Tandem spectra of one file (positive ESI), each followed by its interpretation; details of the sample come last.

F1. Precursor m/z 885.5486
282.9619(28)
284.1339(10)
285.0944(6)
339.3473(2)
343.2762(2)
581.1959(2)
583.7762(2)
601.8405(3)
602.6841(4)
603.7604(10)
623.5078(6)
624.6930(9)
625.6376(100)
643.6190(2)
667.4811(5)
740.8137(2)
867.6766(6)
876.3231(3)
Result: Composition C47H82O13P+; not identified further. This ion alone may not settle the call. Some main peaks are unassigned, so the spectrum may be mixed. Retention time: 2443 s.

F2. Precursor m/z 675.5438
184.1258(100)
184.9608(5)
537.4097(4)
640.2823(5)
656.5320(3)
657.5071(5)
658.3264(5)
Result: Tentative composition C37H76N2O6P+. (p = 0.81). Retention time: 2451 s.

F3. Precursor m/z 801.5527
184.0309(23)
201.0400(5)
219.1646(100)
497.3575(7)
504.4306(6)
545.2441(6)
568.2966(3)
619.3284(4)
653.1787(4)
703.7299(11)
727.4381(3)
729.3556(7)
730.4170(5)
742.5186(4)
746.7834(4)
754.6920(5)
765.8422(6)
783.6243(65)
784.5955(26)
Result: Tentative composition C48H73N4O6+. This ion alone may not settle the call. Some main peaks are unassigned, so the spectrum may be mixed. Retention time: 2434 s.

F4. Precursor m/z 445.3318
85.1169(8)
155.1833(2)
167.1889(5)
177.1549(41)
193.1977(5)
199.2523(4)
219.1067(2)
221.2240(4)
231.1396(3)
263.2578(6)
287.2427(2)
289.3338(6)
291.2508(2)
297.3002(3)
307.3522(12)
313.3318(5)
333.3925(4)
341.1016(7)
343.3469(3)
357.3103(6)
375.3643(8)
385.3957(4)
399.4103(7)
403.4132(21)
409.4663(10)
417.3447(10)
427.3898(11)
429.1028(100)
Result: Tentative composition C28H45O4+. A better scan would help confirm this. Some main peaks are unassigned, so the spectrum may be mixed. Retention time: 2437 s.

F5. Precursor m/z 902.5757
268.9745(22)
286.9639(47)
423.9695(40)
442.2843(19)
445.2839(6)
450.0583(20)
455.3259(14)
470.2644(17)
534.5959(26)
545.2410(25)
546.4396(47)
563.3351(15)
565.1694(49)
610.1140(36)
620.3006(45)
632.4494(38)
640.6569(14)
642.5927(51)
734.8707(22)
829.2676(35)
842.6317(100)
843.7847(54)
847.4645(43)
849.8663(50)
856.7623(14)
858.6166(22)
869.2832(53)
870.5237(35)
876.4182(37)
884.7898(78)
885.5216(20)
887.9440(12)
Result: Tentative composition C47H85NO13P+. Some main peaks are unassigned, so the spectrum may be mixed. Retention time: 2439 s.

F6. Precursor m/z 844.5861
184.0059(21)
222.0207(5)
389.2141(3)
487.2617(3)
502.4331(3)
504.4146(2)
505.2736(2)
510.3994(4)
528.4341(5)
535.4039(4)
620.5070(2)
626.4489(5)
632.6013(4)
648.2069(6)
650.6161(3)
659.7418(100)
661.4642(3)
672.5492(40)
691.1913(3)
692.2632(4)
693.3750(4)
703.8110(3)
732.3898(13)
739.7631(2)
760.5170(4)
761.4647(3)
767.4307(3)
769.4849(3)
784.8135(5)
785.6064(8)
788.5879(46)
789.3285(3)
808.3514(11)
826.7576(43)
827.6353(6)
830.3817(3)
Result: Tentative composition C49H83NO8P+. Retention time: 2440 s.

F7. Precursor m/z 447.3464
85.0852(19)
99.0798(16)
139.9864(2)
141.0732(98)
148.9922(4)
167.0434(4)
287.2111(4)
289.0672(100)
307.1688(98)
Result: Tentative composition C28H47O4+. A better scan would help confirm this. Some main peaks are unassigned, so the spectrum may be mixed. Retention time: 2461 s.

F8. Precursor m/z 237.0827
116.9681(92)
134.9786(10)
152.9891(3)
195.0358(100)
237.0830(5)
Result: Likely calcium adduct ion: CaC8H21O3S+. (p = 0.93). Retention time: 2464 s.

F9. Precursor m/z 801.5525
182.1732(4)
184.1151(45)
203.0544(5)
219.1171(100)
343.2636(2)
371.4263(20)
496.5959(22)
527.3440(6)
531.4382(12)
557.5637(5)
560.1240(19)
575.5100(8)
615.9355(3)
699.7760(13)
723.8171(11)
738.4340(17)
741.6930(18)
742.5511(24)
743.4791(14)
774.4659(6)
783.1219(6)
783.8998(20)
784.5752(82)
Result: Tentative composition C48H73N4O6+. This ion alone may not settle the call. Some main peaks are unassigned, so the spectrum may be mixed. Retention time: 2494 s.

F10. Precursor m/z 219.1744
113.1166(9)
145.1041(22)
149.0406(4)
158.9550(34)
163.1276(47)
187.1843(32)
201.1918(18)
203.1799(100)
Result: Tentative composition C15H23O+. Retention time: 2439 s.

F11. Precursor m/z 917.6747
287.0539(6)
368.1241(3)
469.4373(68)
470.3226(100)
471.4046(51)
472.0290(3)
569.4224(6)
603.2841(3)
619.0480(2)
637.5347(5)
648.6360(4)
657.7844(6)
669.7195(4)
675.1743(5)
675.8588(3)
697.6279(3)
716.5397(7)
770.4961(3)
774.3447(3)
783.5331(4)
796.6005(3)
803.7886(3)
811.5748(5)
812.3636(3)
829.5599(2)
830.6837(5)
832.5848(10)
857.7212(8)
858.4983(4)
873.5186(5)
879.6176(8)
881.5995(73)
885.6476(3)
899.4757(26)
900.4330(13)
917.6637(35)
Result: A weak lead: PE 48:8, C53H90NO8P, [M+NH4]+. (p = 0.56). Retention time: 2471 s.
Peaks: 917.6637 precursor; 832.5848 C48H83NO8P+; 716.5397 C43H75NO5P+; 471.4046 C28H55O5+; 470.3226 C22H49NO7P+; 469.4373 C28H57N2O3+

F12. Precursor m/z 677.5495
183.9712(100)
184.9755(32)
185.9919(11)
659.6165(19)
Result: Tentative composition C37H76N2O6P+. What was isolated is the M+2 isotope of that ion. Retention time: 2470 s.

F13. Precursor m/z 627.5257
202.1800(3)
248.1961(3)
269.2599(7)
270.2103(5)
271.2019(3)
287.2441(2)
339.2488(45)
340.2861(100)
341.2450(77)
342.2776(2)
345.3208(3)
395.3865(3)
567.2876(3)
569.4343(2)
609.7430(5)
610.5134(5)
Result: Tentative composition C41H69O4+. What was isolated is the M+2 isotope of that ion. Retention time: 2453 s.

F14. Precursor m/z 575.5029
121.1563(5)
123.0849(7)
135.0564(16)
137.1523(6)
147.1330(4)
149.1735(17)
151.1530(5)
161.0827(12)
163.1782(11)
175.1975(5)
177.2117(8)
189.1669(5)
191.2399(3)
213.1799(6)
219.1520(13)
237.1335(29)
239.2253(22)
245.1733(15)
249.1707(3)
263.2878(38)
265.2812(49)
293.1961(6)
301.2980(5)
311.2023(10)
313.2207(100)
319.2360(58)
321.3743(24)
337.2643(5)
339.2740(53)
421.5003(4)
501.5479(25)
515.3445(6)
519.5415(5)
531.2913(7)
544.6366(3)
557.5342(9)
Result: Composition C37H67O4+; not identified further. A better scan would help confirm this. Retention time: 2490 s.

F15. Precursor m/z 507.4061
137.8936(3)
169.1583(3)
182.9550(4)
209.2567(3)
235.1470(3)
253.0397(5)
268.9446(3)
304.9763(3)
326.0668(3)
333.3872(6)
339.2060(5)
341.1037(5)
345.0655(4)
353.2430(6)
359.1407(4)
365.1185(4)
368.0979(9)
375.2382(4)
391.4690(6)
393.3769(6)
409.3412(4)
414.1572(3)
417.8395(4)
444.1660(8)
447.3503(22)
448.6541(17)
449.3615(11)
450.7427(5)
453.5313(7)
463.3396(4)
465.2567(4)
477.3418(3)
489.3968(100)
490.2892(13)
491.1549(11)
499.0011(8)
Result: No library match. Tentative formulas, best first: C30H56N2O2P+ 0.10. Retention time: 2489 s.

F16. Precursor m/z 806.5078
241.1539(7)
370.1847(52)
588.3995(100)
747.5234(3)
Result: C48H69N3NaO6+; most likely C48H69N3O6 as [M+Na]+. No structure assigned. Likely class: Benzene and substituted derivatives. A better scan would help confirm this. (p = 0.75). Retention time: 2441 s.
Possible structures for C48H69N3O6 [M+Na]+ (probability): Irganox 3114, CC(C)(C)c1cc(Cn2c(=O)n(Cc3cc(C(C)(C)C)c(O)c(C(C)(C)C)c3)c(=O)n(Cc3cc(C(C)(C)C)c(O)c(C(C)(C)C)c3)c2=O)cc(C(C)(C)C)c1O 30%; none of these 70%
Peaks: 241.1539 C12H21N2O3+

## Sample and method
Species: Homo sapiens
Instrument: LTQ Orbitrap Velos
Study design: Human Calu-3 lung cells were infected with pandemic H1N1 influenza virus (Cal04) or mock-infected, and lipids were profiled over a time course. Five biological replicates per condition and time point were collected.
Material: cultured lung cells, lipid extract
Strain: Calu-3
Method: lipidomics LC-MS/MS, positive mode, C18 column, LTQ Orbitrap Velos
Time: 7 h
Extract: MPLEx chloroform/methanol, organic phase (lipids)
Treatment: mock infection
Data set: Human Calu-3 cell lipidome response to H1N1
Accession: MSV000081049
